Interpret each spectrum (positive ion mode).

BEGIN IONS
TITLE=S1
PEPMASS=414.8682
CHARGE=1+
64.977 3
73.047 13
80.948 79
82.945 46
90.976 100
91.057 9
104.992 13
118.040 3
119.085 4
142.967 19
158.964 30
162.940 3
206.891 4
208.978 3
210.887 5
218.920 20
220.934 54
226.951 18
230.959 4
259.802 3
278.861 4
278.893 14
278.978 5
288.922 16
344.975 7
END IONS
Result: Reads as inorganic or metal-containing ion. Elutes at 407 s.

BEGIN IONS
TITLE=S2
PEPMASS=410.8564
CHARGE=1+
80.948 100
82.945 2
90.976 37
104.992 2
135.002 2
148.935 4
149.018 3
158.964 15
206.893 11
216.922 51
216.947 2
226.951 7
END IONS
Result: Reads as inorganic or metal-containing ion. Elutes at 408 s.

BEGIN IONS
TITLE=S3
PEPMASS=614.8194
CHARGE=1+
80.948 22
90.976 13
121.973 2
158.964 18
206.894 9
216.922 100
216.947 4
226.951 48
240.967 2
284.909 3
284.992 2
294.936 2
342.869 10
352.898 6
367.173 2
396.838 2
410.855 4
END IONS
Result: Reads as inorganic or metal-containing ion. Elutes at 408 s.

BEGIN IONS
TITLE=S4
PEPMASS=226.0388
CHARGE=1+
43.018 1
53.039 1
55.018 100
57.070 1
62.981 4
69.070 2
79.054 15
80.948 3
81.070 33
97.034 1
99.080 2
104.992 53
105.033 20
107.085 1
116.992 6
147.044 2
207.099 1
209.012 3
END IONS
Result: Small ions: 81.070 C6H9+, 79.054 C6H7+, 55.018 C3H3O+. Elutes at 408 s.

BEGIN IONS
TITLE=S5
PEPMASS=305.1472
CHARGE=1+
63.051 6
90.976 11
99.044 38 C5H7O2+
120.152 6
123.117 8 C9H15+ loss of C5H7N2NaO4
164.067 94 C7H11NNaO2+ loss of C7H11NO2
165.071 100
166.059 6
169.986 9
188.978 6
215.022 5
253.053 6
263.830 6
END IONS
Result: Composition C14H22N2NaO4+; not identified further. Elutes at 410 s.

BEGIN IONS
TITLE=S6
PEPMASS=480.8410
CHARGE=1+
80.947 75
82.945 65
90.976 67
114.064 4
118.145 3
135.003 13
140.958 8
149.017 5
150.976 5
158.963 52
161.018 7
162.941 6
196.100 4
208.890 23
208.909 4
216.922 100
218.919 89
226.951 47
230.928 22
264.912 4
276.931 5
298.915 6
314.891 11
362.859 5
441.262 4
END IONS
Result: Reads as inorganic or metal-containing ion. Elutes at 410 s.

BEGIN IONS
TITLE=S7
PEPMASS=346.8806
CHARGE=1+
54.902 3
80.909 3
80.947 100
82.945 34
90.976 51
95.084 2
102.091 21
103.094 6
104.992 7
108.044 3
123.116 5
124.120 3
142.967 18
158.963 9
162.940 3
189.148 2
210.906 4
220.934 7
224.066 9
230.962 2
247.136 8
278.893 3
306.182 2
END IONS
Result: Reads as inorganic or metal-containing ion. Elutes at 411 s.

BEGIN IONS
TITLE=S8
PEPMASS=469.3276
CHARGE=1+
102.091 100 C5H12NO+
123.116 10 C9H15+
128.106 4
168.138 21 C10H18NO+
168.174 8 C11H22N+
176.143 4
184.169 10 C11H22NO+
264.155 4
302.195 7 C15H28NO5+ loss of C10H17NO
369.239 5
469.328 31 precursor
END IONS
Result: Tentative composition C25H45N2O6+. Elutes at 411 s.

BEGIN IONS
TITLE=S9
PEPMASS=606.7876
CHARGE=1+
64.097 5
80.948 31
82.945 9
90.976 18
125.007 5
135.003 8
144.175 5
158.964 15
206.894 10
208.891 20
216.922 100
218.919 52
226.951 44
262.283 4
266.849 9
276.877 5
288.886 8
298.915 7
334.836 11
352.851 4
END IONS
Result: Reads as inorganic or metal-containing ion. Elutes at 411 s.

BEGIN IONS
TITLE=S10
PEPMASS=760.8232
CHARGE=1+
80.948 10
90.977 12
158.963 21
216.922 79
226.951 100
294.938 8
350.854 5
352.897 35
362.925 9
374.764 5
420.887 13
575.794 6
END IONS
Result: Likely salt cluster ion: C10H10O20ClNa12+. Elutes at 411 s.

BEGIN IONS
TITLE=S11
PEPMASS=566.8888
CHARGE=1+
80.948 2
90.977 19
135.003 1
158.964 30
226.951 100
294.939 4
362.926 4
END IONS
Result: Reads as inorganic or metal-containing ion. Elutes at 412 s.

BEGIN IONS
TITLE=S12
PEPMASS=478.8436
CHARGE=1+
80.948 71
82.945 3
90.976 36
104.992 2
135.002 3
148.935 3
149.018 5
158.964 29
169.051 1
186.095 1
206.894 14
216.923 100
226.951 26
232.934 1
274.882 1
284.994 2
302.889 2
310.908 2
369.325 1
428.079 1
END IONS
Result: Reads as inorganic or metal-containing ion. Elutes at 412 s.

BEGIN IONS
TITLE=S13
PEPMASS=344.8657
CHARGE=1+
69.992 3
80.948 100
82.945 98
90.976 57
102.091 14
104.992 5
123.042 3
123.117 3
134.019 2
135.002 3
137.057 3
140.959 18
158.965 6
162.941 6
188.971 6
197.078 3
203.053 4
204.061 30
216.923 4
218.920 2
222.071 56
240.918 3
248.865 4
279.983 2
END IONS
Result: Reads as inorganic or metal-containing ion. Elutes at 412 s.

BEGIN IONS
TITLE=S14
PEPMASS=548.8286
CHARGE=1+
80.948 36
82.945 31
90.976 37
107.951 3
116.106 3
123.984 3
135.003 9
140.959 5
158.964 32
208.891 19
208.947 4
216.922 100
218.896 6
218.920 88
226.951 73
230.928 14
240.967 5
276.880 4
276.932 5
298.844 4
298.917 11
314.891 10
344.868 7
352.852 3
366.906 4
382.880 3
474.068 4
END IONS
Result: Reads as inorganic or metal-containing ion. Elutes at 413 s.

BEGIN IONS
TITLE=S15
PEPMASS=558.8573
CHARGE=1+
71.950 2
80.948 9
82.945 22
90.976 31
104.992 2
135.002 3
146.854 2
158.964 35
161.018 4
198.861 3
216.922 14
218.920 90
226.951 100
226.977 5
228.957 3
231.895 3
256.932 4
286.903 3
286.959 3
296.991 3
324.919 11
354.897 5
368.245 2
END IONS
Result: Reads as inorganic or metal-containing ion. Elutes at 413 s.

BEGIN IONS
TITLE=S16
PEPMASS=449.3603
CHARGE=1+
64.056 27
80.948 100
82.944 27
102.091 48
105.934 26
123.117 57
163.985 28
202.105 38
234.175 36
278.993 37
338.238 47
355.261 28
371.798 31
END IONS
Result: Composition C26H50NaO4+; not identified further. This ion alone may not settle the call. Much of the strong signal is not assigned to this ion. Elutes at 414 s.

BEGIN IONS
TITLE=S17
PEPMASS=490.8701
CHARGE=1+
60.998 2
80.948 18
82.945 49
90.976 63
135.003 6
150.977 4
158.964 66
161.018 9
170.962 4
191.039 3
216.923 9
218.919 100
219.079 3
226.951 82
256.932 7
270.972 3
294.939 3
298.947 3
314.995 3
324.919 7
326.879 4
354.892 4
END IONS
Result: Reads as inorganic or metal-containing ion. Elutes at 415 s.

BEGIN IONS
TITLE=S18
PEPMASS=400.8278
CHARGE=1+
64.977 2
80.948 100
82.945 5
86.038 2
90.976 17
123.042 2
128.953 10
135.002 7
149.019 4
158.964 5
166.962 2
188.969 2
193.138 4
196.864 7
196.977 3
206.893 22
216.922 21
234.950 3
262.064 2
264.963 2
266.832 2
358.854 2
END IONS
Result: Reads as inorganic or metal-containing ion. Elutes at 416 s.

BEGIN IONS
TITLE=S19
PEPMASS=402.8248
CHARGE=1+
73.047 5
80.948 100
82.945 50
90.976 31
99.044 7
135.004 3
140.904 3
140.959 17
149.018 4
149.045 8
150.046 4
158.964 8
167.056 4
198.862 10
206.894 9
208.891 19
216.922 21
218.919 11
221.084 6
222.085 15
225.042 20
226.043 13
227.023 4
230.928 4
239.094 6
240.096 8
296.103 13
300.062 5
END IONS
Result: Reads as inorganic or metal-containing ion. A better scan would help confirm this. Elutes at 416 s.

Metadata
Organism: Homo sapiens
MS platform: Orbitrap Eclipse
Study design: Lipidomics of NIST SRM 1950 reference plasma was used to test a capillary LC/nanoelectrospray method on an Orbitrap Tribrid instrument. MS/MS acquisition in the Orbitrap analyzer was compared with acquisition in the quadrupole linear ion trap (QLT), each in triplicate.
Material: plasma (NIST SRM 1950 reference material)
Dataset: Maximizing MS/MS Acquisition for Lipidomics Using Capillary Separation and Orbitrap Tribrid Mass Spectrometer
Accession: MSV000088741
